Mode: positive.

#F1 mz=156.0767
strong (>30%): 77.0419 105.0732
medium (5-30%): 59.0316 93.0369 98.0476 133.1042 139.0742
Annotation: Tentative composition C6H10N3O2+. A better scan would help confirm this. Some main peaks are unassigned, so the spectrum may be mixed. Eluted at 20.1 min.

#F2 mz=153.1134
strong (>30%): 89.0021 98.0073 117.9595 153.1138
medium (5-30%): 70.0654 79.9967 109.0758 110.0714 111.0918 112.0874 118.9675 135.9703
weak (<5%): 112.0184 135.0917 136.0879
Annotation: Ion formula C7H13N4+; adduct and structure open. A better scan would help confirm this. Some main peaks are unassigned, so the spectrum may be mixed. Eluted at 20.5 min.

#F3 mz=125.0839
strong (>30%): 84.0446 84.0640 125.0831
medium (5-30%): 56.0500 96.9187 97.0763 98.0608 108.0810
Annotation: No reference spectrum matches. Formula: undetermined. Small ions: 108.0810 C7H10N+, 97.0763 C5H9N2+, 84.0446 C4H6NO+, 56.0500 C3H6N+. Possible markers: 84.0446 (glutamate or glutamine fragment). Eluted at 19.6 min.

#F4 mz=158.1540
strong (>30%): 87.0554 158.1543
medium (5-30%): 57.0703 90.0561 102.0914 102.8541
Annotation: Ion C9H20NO+, likely [M+H]+ of C9H19NO; structure open. Eluted at 20.1 min.

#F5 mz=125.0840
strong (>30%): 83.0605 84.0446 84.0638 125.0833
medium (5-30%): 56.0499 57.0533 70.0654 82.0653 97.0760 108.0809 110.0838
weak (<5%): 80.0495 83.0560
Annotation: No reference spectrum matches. Formula: undetermined. Small ions: 108.0809 C7H10N+, 97.0760 C5H9N2+, 84.0446 C4H6NO+, 83.0605 C4H7N2+, 82.0653 C5H8N+, 80.0495 C5H6N+, 70.0654 C4H8N+, 56.0499 C3H6N+. Possible markers: 84.0446 (glutamate or glutamine fragment), 70.0654 (proline immonium). Eluted at 20.4 min.

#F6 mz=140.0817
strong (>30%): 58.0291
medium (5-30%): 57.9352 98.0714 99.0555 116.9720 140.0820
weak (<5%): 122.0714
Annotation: Ion C6H10N3O+, likely [M+H]+ of C6H9N3O; structure open. (p = 0.88). Eluted at 20.3 min.
Ranked candidates for C6H9N3O [M+H]+: 2-methoxy-4,6-dimethyl-1,3,5-triazine, COc1nc(C)nc(C)n1, p=0.15 | other, p=0.85
Peak assignments: 58.0291: C2H4NO+ loss of C4H6N2 | 98.0714: C4H8N3+ loss of C2H2O | 99.0555: C4H7N2O+ loss of C2H3N | 122.0714: C6H8N3+ loss of H2O | 140.0820: C6H10N3O+ (precursor)

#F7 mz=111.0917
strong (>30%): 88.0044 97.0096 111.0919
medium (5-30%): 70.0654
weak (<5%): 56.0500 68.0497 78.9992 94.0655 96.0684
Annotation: Ion formula C6H11N2+; adduct and structure open. Eluted at 20.2 min.

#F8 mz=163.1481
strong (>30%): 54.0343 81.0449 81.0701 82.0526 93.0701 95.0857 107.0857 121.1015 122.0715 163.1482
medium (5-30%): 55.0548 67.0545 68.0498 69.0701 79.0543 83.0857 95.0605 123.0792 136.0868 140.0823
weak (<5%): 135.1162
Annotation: Ion formula C12H19+; adduct and structure open. A better scan would help confirm this. Eluted at 20.3 min.

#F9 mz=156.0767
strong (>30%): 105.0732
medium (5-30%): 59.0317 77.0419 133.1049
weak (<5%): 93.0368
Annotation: Tentative composition C6H10N3O2+. Some main peaks are unassigned, so the spectrum may be mixed. Eluted at 19.7 min.

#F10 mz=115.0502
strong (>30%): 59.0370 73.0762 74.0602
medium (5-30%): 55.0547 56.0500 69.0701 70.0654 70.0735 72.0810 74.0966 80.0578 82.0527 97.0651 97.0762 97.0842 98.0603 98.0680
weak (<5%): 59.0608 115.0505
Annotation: Tentative composition C4H7N2O2+. Eluted at 19.6 min.

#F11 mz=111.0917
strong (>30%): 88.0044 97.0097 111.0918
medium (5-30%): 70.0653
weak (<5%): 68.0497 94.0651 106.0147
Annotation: Ion formula C6H11N2+; adduct and structure open. Eluted at 19.9 min.

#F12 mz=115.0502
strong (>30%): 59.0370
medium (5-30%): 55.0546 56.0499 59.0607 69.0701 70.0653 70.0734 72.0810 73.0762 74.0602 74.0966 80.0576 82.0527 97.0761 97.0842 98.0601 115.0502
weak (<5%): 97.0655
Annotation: Tentative composition C4H7N2O2+. Eluted at 20.4 min.

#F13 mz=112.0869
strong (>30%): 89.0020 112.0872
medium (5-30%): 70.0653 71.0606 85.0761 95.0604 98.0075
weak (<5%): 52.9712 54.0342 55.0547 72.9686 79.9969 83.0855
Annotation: Ion formula C5H10N3+; adduct and structure open. Eluted at 19.7 min.

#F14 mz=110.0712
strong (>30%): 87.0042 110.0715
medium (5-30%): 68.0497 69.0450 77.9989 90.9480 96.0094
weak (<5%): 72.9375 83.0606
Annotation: Ion C5H8N3+, likely [M+H]+ of C5H7N3; structure open. Some main peaks are unassigned, so the spectrum may be mixed. Eluted at 19.8 min.

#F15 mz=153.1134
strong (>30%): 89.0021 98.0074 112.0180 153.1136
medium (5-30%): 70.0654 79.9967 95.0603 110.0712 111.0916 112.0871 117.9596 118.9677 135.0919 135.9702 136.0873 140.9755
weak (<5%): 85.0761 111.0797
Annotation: Tentative composition C7H13N4+. Some main peaks are unassigned, so the spectrum may be mixed. Eluted at 20.0 min.

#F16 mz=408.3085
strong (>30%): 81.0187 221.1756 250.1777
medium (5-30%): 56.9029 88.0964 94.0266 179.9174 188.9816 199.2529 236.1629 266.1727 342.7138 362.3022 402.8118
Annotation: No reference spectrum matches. Formula candidates: C22H43NNaO4+ (62% of fragment height). Eluted at 20.4 min.

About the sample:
Source: Camellia sinensis
Instrument: Thermo Q-Exactive Focus
Study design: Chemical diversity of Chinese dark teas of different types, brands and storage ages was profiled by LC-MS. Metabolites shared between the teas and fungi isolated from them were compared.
Run details: treatment: Fuzhuan brick tea; factory: Hunan Yiyang Tea Factory Co. Ltd; material: dark tea leaves; time: 1 years storage
Data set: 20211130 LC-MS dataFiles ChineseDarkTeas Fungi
